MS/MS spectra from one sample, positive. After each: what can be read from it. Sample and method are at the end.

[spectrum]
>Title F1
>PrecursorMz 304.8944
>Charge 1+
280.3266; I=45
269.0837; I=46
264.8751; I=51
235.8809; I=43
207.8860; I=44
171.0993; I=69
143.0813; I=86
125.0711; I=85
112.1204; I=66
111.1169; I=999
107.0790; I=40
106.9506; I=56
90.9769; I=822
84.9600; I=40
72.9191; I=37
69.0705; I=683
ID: Likely inorganic or metal-containing ion. A better scan would help confirm this. Confidence 0.78. Elutes at 1.2 min.

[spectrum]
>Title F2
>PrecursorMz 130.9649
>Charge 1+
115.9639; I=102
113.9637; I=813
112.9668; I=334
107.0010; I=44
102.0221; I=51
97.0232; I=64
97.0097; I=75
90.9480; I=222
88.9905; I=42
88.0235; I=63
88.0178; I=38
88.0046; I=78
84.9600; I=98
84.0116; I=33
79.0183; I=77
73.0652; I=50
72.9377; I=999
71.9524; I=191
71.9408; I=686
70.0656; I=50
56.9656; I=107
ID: Precursor loses C2H2O3 to 56.9656. Elutes at 1.2 min.

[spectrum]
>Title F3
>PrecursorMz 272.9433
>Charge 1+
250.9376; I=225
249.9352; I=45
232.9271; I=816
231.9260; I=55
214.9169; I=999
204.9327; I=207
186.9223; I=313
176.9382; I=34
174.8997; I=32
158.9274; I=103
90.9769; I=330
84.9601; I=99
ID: Likely inorganic or metal-containing ion. Confidence 0.80. Elutes at 1.2 min.

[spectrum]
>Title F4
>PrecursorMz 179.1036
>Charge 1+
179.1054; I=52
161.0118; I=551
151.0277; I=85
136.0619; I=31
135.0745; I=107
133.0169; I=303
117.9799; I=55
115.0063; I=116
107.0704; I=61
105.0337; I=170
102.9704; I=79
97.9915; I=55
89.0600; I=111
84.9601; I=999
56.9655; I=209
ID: The ion is C9H16NaO2+. Another ion of the same compound would help confirm this. Some main peaks are unassigned, so the spectrum may be mixed. Elutes at 1.2 min.

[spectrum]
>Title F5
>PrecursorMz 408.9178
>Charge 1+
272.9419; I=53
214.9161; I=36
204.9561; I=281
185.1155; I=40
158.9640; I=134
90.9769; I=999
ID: Likely inorganic or metal-containing ion. Confidence 0.80. Elutes at 1.2 min.

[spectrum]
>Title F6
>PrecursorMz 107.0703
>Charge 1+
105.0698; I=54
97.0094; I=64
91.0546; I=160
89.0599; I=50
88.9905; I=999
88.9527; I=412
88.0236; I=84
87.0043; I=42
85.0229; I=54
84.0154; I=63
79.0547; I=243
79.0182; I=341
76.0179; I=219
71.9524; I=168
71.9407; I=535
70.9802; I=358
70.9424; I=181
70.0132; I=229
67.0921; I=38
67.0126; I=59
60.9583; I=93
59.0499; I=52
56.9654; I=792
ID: Ion formula probably C4H11O3+. Another ion of the same compound would help confirm this. Some main peaks are unassigned, so the spectrum may be mixed. Elutes at 1.2 min.

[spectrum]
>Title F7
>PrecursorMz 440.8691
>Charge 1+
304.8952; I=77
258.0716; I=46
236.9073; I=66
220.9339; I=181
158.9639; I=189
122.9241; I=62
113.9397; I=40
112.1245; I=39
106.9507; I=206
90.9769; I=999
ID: Likely inorganic or metal-containing ion. Confidence 0.80. Elutes at 1.2 min.

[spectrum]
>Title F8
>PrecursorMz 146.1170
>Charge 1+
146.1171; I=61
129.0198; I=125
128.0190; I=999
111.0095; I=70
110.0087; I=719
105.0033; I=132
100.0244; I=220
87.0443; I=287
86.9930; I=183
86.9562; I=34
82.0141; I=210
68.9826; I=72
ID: Ion formula probably C7H16NO2+. Some main peaks are unassigned, so the spectrum may be mixed. Elutes at 1.2 min.

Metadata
Organisms in the study include: Bacteria, Fungi
MS platform: Q Exactive Plus
This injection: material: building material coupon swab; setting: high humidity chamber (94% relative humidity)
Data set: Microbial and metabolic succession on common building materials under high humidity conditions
Keywords: metabolomics, built environment
Accession: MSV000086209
